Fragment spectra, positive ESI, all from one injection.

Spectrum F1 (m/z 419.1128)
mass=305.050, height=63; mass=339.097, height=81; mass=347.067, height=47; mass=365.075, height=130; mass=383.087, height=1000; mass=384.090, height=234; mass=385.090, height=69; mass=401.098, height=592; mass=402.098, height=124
Precursor loses H2O to 401.098, 2 H2O to 383.087, 3 H2O to 365.075. Fragments: 401.098 C19H17N2O8+, 383.087 C19H15N2O7+, 365.075 C19H13N2O6+. Ion formula probably C19H19N2O9+. Retention time: 29 s.

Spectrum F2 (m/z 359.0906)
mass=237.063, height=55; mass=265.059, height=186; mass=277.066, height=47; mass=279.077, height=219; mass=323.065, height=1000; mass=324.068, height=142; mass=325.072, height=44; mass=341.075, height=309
Precursor loses H2O to 341.075, 2 H2O to 323.065. Assigned ions: 341.075 C17H13N2O6+, 323.065 C17H11N2O5+. Likely formula C17H14N2O7 ([M+H]+, ion C17H15N2O7+). Retention time: 46 s.

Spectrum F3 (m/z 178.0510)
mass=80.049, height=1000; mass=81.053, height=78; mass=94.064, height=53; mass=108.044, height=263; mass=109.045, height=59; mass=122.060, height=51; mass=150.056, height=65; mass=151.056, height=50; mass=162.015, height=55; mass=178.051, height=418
Likely formula C9H7NO3 ([M+H]+, ion C9H8NO3+). A better scan would help confirm this. Retention time: 104 s.
Structure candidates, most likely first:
- N-Acetyl Mesalazine, CC(=O)Nc1ccc(O)c(C(=O)O)c1 as [M+H-H2O]+ 13%
- 4-acetamidosalicylic acid, CC(=O)Nc1ccc(C(=O)O)c(O)c1 as [M+H-H2O]+ 5%
- 4-(furan-2-ylmethylidene)-2-methyl-1,3-oxazol-5-one, CC1=NC(=Cc2ccco2)C(=O)O1 as [M+H]+ 3%
- 4-(furan-3-ylmethylidene)-2-methyl-1,3-oxazol-5-one, CC1=NC(=Cc2ccoc2)C(=O)O1 as [M+H]+ 3%
- something else 76%

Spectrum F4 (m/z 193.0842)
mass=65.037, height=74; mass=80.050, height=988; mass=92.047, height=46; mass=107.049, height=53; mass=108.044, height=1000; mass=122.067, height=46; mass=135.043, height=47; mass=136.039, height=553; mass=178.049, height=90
Formula: undetermined. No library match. Retention time: 113 s.

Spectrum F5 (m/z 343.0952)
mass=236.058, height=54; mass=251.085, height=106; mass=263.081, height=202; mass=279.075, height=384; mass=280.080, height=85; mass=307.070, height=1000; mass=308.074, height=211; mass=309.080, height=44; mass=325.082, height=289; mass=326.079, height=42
Precursor loses 2 H2O to 307.070, CH2O2 + H2O to 279.075. Fragment formulas: 325.082 C17H13N2O5+, 307.070 C17H11N2O4+, 279.075 C16H11N2O3+, 263.081 C16H11N2O2+. Likely formula C17H14N2O6 ([M+H]+, ion C17H15N2O6+). Retention time: 143 s.

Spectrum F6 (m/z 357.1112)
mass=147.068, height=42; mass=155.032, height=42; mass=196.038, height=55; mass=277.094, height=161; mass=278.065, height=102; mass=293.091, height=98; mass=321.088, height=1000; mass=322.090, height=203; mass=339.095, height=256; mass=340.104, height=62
Precursor loses H2O to 339.095. Main product ions: 339.095 C18H15N2O5+, 293.091 C17H13N2O3+, 278.065 C13H12NO6+. Likely formula C18H16N2O6 ([M+H]+, ion C18H17N2O6+). Retention time: 168 s.

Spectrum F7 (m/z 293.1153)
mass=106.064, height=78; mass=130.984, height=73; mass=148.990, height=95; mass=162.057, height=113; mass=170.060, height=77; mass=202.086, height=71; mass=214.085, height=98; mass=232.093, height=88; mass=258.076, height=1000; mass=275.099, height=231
Ion formula probably C14H17N2O5+. This ion alone may not settle the call. Retention time: 170 s.

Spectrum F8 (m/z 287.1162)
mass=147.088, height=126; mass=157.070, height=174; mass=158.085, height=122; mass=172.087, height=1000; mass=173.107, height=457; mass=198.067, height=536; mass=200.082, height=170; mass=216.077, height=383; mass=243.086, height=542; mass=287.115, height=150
Assigned ions: 243.086 C12H11N4O2+, 200.082 C11H10N3O+, 173.107 C11H13N2+, 172.087 C10H10N3+, 157.070 C5H9N4O2+. Likely 10-(2-hydroxyethyl)-7,8-dimethylbenzo[g]pteridine-2,4-dione, Cc1cc2nc3c(=O)[nH]c(=O)nc-3n(CCO)c2cc1C (C14H14N4O3, [M+H]+). Class: Pteridines and derivatives. Retention time: 180 s.
Structure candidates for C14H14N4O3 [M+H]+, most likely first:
- 10-(2-hydroxyethyl)-7,8-dimethylbenzo[g]pteridine-2,4-dione, Cc1cc2nc3c(=O)[nH]c(=O)nc-3n(CCO)c2cc1C 76%
- something else 24%

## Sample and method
Organism: Homo sapiens
Instrument: maXis
Study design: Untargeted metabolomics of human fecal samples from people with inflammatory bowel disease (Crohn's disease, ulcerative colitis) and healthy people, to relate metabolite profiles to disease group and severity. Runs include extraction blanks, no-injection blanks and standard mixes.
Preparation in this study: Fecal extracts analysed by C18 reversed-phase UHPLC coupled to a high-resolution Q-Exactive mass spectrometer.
Sample: material: feces; clinical group: ulcerative colitis
Data set: IBD Severity Part 2 Human Samples
